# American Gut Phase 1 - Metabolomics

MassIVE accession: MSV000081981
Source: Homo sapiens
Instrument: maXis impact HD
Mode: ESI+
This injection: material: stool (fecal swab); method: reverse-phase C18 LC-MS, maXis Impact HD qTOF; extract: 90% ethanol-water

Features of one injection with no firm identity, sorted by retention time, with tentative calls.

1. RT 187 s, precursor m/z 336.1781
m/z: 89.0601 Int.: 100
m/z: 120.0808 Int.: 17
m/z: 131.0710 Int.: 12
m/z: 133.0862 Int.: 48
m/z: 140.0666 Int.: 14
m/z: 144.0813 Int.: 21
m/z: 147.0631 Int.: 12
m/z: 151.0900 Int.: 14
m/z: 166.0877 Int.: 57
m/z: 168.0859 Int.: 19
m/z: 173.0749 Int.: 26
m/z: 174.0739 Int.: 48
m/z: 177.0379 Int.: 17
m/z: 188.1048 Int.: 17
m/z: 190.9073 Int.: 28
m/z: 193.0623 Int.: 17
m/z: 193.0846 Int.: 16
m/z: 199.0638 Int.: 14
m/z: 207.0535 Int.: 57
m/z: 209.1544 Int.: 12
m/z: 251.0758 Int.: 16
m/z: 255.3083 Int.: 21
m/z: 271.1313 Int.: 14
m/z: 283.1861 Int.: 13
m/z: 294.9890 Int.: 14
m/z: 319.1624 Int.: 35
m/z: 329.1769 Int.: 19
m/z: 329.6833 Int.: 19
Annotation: Ion formula probably C16H27NNaO5+.

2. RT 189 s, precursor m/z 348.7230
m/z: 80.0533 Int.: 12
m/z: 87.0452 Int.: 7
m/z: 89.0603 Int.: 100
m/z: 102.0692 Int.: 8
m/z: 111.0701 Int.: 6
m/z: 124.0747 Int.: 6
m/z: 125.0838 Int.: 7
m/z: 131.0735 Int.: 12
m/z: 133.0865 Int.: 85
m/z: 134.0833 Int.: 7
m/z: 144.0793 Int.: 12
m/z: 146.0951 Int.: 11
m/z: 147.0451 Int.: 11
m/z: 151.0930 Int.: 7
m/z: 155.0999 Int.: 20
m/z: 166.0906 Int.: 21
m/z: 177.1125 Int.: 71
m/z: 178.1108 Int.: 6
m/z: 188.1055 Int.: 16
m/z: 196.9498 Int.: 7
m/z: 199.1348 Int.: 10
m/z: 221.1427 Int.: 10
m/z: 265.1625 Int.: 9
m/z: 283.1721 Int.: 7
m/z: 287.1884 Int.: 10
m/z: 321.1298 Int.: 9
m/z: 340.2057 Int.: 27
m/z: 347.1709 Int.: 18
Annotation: By mass alone: 133.0865 C6H13O3+, 89.0603 C4H9O2+.

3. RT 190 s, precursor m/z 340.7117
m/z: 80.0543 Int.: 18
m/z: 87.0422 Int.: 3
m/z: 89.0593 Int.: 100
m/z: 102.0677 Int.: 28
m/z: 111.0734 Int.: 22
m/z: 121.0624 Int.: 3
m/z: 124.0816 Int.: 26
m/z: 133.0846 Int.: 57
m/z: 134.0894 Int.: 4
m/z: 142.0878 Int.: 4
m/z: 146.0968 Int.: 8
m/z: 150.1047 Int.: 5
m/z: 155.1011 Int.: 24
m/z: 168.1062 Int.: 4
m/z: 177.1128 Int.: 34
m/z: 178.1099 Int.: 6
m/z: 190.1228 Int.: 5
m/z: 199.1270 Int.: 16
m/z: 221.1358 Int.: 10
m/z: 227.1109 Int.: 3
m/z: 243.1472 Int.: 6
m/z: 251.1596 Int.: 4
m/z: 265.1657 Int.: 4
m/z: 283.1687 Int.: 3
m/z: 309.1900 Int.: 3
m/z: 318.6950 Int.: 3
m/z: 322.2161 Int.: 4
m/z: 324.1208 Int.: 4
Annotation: By mass alone: 89.0593 C4H9O2+.

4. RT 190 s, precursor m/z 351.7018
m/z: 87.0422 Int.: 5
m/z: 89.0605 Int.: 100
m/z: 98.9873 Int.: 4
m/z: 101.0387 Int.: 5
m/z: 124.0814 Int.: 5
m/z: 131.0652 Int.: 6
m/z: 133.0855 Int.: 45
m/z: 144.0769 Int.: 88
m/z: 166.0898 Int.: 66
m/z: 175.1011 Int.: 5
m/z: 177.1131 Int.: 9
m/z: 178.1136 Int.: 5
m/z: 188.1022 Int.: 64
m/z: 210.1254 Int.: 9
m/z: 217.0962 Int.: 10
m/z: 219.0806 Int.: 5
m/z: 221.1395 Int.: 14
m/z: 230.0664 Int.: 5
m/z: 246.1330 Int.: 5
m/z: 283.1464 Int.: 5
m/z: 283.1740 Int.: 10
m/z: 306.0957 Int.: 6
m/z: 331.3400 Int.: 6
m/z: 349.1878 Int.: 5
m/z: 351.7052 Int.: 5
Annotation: By mass alone: 101.0387 C8H5+, 89.0605 C4H9O2+.

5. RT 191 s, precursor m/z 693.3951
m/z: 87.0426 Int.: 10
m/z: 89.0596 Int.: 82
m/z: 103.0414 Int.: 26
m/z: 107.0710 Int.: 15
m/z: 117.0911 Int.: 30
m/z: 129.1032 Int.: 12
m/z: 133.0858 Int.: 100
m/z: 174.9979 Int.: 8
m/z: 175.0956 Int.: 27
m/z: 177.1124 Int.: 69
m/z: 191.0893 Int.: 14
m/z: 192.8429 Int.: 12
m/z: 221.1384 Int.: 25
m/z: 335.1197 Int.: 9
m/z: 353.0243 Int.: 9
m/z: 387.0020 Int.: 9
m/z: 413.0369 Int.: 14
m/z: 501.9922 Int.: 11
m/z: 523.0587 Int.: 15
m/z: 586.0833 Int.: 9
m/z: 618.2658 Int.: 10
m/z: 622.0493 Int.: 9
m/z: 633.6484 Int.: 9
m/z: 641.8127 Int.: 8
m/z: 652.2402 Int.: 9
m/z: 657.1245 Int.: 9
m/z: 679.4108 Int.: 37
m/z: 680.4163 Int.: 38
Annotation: By mass alone: 117.0911 C6H13O2+, 107.0710 C4H11O3+, 89.0596 C4H9O2+.

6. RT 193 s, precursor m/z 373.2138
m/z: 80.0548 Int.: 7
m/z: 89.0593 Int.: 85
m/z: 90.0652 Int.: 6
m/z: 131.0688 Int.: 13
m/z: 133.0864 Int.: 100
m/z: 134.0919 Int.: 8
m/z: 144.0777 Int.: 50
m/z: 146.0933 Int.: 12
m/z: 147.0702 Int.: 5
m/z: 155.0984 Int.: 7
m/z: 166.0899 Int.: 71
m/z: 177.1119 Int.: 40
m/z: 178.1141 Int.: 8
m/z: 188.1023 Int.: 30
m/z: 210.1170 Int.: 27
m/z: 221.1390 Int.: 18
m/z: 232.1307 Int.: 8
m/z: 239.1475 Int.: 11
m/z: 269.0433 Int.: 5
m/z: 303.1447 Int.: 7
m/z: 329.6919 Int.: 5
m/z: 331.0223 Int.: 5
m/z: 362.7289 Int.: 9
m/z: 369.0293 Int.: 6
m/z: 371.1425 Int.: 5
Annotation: Probably not a sample metabolite as such: magnesium adduct ion, MgC11H33N4O8+.

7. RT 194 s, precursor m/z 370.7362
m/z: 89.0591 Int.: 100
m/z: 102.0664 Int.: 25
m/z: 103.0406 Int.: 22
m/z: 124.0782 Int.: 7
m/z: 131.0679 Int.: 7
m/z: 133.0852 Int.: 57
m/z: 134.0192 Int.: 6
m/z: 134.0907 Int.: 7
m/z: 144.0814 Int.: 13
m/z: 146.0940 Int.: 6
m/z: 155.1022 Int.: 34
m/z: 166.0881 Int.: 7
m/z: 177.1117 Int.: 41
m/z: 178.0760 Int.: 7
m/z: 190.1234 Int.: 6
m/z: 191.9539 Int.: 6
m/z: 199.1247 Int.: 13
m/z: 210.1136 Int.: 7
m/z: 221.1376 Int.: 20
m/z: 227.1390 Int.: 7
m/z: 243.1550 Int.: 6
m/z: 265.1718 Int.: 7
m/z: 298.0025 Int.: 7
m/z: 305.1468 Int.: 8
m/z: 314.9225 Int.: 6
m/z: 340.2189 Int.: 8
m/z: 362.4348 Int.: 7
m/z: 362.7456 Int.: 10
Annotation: By mass alone: 144.0814 C10H10N+, 89.0591 C4H9O2+.

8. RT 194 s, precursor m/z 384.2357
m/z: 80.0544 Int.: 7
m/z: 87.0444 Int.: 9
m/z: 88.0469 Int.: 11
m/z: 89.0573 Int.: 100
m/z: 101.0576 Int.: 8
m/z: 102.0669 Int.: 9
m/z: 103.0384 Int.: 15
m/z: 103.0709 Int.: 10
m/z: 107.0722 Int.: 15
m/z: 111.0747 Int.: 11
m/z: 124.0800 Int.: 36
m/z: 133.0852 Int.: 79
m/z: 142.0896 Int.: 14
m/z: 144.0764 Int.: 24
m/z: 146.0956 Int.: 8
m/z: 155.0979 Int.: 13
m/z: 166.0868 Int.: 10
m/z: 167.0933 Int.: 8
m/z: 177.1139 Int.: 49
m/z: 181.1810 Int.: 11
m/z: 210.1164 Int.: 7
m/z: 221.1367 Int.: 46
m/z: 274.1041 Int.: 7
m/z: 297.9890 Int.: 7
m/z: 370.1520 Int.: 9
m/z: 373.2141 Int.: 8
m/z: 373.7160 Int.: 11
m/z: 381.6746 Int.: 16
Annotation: Ion formula probably C20H34NO6+. A better scan would help confirm this.

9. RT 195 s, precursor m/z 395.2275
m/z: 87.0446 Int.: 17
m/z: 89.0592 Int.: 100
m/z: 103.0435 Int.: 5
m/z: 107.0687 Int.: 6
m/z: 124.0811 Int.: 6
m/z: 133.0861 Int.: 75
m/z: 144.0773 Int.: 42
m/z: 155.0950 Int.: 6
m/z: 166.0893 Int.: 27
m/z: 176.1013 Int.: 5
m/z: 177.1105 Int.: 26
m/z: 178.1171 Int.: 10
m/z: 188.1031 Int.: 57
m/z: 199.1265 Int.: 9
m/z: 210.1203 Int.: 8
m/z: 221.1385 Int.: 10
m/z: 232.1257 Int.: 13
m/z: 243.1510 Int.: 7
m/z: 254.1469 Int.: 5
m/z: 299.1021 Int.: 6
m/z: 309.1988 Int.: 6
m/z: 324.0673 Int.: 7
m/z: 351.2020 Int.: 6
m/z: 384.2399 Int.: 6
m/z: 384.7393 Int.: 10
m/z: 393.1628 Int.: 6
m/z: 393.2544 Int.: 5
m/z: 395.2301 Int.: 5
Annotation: By mass alone: 133.0861 C6H13O3+, 89.0592 C4H9O2+, 87.0446 C4H7O2+.

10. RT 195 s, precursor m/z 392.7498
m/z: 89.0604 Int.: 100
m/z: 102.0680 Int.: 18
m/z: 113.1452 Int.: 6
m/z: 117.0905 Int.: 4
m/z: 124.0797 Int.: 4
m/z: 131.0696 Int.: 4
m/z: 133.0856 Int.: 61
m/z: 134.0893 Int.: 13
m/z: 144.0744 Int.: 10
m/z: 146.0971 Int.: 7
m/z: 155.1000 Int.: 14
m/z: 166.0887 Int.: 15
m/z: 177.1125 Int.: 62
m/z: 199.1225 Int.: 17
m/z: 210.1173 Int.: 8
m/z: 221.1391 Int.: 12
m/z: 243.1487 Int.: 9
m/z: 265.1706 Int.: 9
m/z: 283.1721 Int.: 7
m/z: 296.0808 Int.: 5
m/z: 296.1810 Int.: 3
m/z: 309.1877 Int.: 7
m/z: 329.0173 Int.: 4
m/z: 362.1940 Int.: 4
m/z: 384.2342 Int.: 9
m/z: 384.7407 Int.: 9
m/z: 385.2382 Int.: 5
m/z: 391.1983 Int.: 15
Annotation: By mass alone: 146.0971 C10H12N+, 89.0604 C4H9O2+.

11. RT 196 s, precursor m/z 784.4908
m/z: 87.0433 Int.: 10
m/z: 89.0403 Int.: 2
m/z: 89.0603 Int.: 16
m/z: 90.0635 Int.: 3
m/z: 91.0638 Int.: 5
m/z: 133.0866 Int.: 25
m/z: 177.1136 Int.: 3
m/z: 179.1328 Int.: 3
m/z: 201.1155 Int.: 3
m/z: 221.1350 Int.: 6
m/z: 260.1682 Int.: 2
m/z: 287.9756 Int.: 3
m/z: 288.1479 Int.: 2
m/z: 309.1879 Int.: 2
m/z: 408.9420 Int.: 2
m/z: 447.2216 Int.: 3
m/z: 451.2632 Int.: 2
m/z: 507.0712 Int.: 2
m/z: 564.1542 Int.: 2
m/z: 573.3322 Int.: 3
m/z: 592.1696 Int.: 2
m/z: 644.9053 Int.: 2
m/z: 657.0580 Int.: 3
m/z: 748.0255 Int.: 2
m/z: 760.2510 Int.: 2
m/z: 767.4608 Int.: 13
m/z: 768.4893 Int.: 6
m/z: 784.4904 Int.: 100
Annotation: [M+NH4]+ of C34H70O18, probably HO-PEG17-OH, OCCOCCOCCOCCOCCOCCOCCOCCOCCOCCOCCOCCOCCOCCOCCOCCOCCO. Likely class: Organooxygen compounds.
Peak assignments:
- m/z 784.4904 C34H74NO18+ precursor
- m/z 767.4608 C34H71O18+ loss of NH3
- m/z 201.1155 C13H15NO+•
- m/z 133.0866 C6H13O3+
- m/z 89.0603 C4H9O2+
- m/z 87.0433 C4H7O2+
Chance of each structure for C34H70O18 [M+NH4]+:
- 0.85 HO-PEG17-OH, OCCOCCOCCOCCOCCOCCOCCOCCOCCOCCOCCOCCOCCOCCOCCOCCOCCO
- 0.15 other

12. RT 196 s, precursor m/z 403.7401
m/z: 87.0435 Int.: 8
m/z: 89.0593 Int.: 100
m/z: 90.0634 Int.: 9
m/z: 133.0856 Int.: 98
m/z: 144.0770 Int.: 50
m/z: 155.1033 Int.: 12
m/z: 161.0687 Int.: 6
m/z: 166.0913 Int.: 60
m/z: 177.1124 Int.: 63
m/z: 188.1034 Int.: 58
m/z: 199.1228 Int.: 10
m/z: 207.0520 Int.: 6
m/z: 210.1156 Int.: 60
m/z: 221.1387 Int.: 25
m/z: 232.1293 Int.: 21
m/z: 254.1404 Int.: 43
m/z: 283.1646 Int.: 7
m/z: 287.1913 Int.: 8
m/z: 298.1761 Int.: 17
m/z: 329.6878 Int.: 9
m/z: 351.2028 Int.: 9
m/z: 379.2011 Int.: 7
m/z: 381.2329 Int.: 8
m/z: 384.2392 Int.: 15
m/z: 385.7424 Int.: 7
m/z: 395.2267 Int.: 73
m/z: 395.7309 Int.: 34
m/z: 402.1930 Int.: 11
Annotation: By mass alone: 89.0593 C4H9O2+, 87.0435 C4H7O2+.

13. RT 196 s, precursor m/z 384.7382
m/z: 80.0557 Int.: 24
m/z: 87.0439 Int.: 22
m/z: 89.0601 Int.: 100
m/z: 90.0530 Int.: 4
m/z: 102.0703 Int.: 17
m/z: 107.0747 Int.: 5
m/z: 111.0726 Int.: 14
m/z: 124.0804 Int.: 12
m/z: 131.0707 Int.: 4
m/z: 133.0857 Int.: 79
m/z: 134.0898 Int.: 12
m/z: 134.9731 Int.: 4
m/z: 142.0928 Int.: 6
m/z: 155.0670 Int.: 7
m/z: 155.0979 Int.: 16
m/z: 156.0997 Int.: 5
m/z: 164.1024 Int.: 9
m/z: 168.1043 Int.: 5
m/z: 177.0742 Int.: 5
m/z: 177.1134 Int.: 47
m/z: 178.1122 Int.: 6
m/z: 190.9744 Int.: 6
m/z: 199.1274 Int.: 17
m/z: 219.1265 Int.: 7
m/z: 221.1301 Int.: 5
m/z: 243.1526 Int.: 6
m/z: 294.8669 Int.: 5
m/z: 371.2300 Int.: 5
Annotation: By mass alone: 89.0601 C4H9O2+, 87.0439 C4H7O2+.

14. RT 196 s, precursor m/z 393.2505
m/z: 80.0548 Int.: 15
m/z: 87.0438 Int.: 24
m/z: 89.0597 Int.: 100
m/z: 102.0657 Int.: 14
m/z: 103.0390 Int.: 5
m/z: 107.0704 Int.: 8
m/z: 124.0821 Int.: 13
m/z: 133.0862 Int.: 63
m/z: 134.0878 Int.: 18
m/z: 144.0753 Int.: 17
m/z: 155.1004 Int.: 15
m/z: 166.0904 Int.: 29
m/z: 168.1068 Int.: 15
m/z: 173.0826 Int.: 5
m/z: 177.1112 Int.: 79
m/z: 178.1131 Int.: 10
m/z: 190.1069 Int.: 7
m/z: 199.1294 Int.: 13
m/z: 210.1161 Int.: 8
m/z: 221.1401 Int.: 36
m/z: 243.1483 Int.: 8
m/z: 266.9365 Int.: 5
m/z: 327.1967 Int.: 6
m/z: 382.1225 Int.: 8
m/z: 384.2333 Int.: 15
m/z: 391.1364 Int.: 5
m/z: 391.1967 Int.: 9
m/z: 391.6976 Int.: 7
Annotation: By mass alone: 133.0862 C6H13O3+, 107.0704 C4H11O3+, 103.0390 C4H7O3+, 102.0657 C3H8N3O+, 89.0597 C4H9O2+, 87.0438 C4H7O2+.

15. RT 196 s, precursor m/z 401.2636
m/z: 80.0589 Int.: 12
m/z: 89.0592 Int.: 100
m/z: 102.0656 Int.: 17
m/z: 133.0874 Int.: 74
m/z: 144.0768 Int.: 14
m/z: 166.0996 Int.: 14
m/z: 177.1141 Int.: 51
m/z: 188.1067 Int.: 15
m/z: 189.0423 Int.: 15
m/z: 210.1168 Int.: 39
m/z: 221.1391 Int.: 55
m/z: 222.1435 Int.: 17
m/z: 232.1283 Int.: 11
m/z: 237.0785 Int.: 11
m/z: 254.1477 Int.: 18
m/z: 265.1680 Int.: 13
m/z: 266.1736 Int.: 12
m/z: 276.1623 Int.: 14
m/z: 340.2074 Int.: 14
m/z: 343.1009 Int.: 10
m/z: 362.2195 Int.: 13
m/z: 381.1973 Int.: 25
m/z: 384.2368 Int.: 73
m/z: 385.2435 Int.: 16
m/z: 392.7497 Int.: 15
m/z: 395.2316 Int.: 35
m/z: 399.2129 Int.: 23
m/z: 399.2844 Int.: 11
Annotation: Ion formula probably C20H37N2O6+. A better scan would help confirm this.
Peak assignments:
- m/z 385.2435 C20H35NO6+•
- m/z 384.2368 C20H34NO6+ loss of NH3
- m/z 266.1736 C15H24NO3+ loss of C5H13NO3
- m/z 265.1680 C15H23NO3+•
- m/z 221.1391 C10H21O5+ loss of C10H16N2O
- m/z 189.0423 C10H7NO3+•
- m/z 188.1067 C12H14NO+
- m/z 177.1141 C11H15NO+•
- m/z 133.0874 C9H11N+•
- m/z 89.0592 C4H9O2+

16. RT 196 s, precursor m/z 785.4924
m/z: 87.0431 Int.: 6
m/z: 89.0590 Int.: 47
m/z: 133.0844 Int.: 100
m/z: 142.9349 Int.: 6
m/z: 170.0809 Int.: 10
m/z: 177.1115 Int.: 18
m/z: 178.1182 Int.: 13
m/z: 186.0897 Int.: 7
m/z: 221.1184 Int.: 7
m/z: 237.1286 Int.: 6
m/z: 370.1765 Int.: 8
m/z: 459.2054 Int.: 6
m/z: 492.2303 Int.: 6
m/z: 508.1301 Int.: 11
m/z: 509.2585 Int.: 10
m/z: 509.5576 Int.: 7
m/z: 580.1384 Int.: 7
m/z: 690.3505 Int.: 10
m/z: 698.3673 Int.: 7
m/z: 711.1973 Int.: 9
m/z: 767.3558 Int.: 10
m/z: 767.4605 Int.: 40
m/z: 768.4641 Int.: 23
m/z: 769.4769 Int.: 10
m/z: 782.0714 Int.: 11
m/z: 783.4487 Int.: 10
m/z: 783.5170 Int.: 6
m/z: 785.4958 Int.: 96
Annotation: Ion formula probably C34H74NO18+. The selected precursor is its M+1 isotope peak.

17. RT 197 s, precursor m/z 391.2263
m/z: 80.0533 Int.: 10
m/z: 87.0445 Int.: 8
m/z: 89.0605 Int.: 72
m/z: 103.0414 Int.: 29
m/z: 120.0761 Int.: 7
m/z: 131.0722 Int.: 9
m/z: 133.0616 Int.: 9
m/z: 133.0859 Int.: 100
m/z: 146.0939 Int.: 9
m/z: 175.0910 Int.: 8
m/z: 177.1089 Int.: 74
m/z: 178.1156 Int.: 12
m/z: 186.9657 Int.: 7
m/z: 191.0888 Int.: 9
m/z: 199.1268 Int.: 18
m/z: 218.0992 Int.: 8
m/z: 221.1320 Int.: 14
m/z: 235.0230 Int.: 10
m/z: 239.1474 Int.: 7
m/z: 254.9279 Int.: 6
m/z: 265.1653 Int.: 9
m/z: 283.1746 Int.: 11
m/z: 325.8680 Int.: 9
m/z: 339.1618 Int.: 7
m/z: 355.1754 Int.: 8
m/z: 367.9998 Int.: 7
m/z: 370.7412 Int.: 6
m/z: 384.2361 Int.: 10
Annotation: By mass alone: 133.0859 C6H13O3+, 89.0605 C4H9O2+, 87.0445 C4H7O2+.

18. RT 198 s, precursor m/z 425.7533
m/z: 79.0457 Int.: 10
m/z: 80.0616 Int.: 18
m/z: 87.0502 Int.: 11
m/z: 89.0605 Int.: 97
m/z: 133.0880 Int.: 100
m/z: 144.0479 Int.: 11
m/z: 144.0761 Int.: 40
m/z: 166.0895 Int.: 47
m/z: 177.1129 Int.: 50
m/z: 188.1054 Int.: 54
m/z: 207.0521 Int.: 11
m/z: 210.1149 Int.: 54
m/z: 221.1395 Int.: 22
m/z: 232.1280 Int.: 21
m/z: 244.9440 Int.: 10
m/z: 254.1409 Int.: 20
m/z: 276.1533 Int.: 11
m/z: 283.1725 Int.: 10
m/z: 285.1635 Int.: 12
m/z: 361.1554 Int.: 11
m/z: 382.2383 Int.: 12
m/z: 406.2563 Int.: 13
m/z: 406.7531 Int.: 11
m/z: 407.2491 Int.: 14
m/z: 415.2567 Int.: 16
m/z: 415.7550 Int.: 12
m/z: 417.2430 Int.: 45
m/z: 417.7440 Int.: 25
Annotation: By mass alone: 144.0761 C5H10N3O2+, 89.0605 C4H9O2+.

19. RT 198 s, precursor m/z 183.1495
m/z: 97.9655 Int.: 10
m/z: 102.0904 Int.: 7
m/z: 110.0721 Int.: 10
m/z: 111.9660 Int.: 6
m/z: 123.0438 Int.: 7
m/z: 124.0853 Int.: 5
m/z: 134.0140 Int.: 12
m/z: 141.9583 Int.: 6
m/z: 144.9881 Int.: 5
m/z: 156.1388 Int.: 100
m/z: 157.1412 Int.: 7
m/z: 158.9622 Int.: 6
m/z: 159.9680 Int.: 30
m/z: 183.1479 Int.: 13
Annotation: Ion formula probably C10H19N2O+.
Peak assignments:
- m/z 183.1479 C10H19N2O+ precursor
- m/z 156.1388 C9H18NO+ loss of HCN
- m/z 102.0904 C5H12NO+ loss of C5H7N
